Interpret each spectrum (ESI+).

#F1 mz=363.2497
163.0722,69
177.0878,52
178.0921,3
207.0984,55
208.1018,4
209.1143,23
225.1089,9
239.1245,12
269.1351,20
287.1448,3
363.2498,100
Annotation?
Likely formula C20H36O4 ([M+Na]+, ion C20H36NaO4+). Estimated probability 0.74. Eluted at 267 s.
Annotated peaks: m/z 363.2498 precursor; m/z 239.1245 C11H20NaO4+; m/z 225.1089 C10H18NaO4+; m/z 209.1143 C10H18NaO3+; m/z 207.0984 C10H16NaO3+; m/z 177.0878 C9H14NaO2+; m/z 163.0722 C8H12NaO2+

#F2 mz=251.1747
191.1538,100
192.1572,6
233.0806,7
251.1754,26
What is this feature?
Best ion formula, uncertain: C14H23N2O2+. Estimated probability 0.84. Eluted at 288 s.
Annotated peaks: m/z 251.1754 precursor; m/z 191.1538 C12H19N2+

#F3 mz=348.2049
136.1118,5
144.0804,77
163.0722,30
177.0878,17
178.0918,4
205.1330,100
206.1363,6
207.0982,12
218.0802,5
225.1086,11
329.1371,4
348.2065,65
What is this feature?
Likely formula C22H25N3O ([M+H]+, ion C22H26N3O+). Estimated probability 0.77. Eluted at 264 s.
Annotated peaks: m/z 348.2065 precursor; m/z 205.1330 C12H17N2O+; m/z 144.0804 C10H10N+; m/z 136.1118 C9H14N+

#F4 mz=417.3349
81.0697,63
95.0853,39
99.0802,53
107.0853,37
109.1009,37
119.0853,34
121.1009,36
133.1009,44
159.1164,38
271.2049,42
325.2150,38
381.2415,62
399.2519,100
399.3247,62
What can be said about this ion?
Ion formula C27H45O3+; adduct and structure open. Estimated probability 0.98. Eluted at 295 s.
Annotated peaks: m/z 399.3247 C27H43O2+; m/z 271.2049 C19H27O+; m/z 159.1164 C12H15+; m/z 133.1009 C10H13+; m/z 121.1009 C9H13+; m/z 119.0853 C9H11+; m/z 109.1009 C8H13+; m/z 107.0853 C8H11+; m/z 99.0802 C6H11O+; m/z 95.0853 C7H11+; m/z 81.0697 C6H9+
Candidates for C27H44O3 [M+H]+, with the chance of each: C=C1CCC(O)CC1=CC=C1CCCC2(C)C1CCC2C(C)(O)C(O)CCC(C)C, p=0.16; 22,25-dihydroxyvitamin D3, C=C1CCC(O)CC1=CC=C1CCCC2(C)C1CCC2C(C)C(O)CCC(C)(C)O, p=0.07; 20S,24S-dihydroxycholecalciferol, C=C1CCC(O)CC1=CC=C1CCCC2(C)C1CCC2C(C)(O)CCC(O)C(C)C, p=0.04; 20S,23-dihydroxycholecalciferol, C=C1CCC(O)CC1=CC=C1CCCC2(C)C1CCC2C(C)(O)CC(O)CC(C)C, p=0.04; Secalciferol, C=C1CCC(O)CC1=CC=C1CCCC2(C)C1CCC2C(C)CCC(O)C(C)(C)O, p=0.04; not listed, p=0.65

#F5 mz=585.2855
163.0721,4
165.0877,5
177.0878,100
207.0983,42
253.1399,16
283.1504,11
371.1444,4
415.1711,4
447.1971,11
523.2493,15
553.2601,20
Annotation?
Precursor loses CH4O to 553.2601. Eluted at 321 s.

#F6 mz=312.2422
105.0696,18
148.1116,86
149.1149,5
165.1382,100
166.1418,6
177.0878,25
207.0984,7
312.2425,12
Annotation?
By mass alone: 165.1382 C10H17N2+, 148.1116 C10H14N+, 105.0696 C8H9+. Candidate ion formulas, none certain: C20H30N3+ (62% of fragment height). Eluted at 274 s.

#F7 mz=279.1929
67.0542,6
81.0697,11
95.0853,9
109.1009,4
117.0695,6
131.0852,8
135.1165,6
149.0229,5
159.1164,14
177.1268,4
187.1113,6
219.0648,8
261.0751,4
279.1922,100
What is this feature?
By mass alone: 109.1009 C8H13+, 95.0853 C7H11+, 81.0697 C6H9+, 67.0542 C5H7+. Eluted at 259 s.

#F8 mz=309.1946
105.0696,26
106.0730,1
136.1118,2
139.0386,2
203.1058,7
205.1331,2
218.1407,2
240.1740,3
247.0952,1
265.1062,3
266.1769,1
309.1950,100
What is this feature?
Best ion formula, uncertain: C20H25N2O+. Estimated probability 0.75. Eluted at 258 s.
Annotated peaks: m/z 309.1950 precursor; m/z 240.1740 C17H22N+; m/z 205.1331 C12H17N2O+; m/z 136.1118 C9H14N+; m/z 105.0696 C8H9+

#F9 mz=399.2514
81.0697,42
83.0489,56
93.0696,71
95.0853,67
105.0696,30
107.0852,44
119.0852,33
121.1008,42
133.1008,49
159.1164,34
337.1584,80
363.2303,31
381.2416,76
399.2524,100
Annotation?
Ion formula C25H35O4+; adduct and structure open. Estimated probability 1.00. Eluted at 264 s.
Annotated peaks: m/z 399.2524 precursor; m/z 381.2416 C25H33O3+; m/z 363.2303 C25H31O2+; m/z 159.1164 C12H15+; m/z 133.1008 C10H13+; m/z 121.1008 C9H13+; m/z 119.0852 C9H11+; m/z 107.0852 C8H11+; m/z 105.0696 C8H9+; m/z 95.0853 C7H11+; m/z 93.0696 C7H9+; m/z 83.0489 C5H7O+; m/z 81.0697 C6H9+

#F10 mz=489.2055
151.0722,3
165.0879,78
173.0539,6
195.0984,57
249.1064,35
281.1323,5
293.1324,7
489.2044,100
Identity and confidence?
Not annotated. Eluted at 255 s.

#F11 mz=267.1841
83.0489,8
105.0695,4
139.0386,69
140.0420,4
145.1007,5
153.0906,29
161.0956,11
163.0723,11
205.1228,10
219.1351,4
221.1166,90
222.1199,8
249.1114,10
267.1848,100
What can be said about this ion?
By mass alone: 145.1007 C11H13+. Eluted at 249 s.

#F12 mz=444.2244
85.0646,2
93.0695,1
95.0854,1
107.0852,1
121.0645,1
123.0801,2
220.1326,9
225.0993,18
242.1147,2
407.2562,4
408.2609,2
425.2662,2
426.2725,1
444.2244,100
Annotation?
Best ion formula, uncertain: C25H31N3NaO3+. Estimated probability 0.78. Eluted at 259 s.
Annotated peaks: m/z 444.2244 precursor; m/z 242.1147 C13H17NNaO2+; m/z 225.0993 C12H14N2NaO+; m/z 220.1326 C13H18NO2+; m/z 123.0801 C8H11O+; m/z 121.0645 C8H9O+; m/z 107.0852 C8H11+; m/z 95.0854 C7H11+; m/z 93.0695 C7H9+; m/z 85.0646 C5H9O+

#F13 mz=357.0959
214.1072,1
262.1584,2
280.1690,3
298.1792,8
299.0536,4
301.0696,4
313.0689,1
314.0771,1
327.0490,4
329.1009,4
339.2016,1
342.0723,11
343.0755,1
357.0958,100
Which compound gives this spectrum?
Likely formula C19H16O7 ([M+H]+, ion C19H17O7+). Estimated probability 0.88. Eluted at 315 s.
Annotated peaks: m/z 357.0958 precursor; m/z 342.0723 C18H14O7+•; m/z 329.1009 C18H17O6+; m/z 327.0490 C17H11O7+; m/z 314.0771 C17H14O6+•; m/z 313.0689 C17H13O6+; m/z 301.0696 C16H13O6+; m/z 299.0536 C16H11O6+
Candidates for C19H16O7 [M+H]+, with the chance of each: 5-Methoxydihydrosterigmatocystin, COc1ccc(O)c2c(=O)c3c(OC)cc4c(c3oc12)C1CCOC1O4, p=0.18; 11-hydroxy-O-methyldihydrosterigmatocystin, COc1ccc(O)c2oc3c4c(cc(OC)c3c(=O)c12)OC1OCCC41, p=0.05; not listed, p=0.77

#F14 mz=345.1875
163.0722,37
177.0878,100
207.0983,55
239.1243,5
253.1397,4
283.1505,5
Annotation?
Candidate ion formulas, none certain: C15H30NaO7+ (67% of fragment height). Eluted at 273 s.

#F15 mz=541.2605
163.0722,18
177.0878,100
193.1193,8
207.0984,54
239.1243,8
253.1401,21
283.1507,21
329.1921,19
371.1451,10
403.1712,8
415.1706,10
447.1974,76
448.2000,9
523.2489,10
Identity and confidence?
No confident match or formula. Eluted at 283 s.

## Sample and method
Organism: Alternaria
Acquired on: Q Exactive
Preparation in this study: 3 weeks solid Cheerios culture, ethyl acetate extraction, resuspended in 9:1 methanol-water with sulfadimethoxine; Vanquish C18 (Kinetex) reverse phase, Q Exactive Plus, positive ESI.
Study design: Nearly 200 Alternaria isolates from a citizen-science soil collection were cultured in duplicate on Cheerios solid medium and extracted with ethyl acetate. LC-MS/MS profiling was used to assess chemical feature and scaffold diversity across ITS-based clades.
Material: fungal culture extract
Extract: ethyl acetate
Method: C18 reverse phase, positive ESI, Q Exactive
Time: 3 weeks
Project: Chemical and Genetic Fungal Diversity
MassIVE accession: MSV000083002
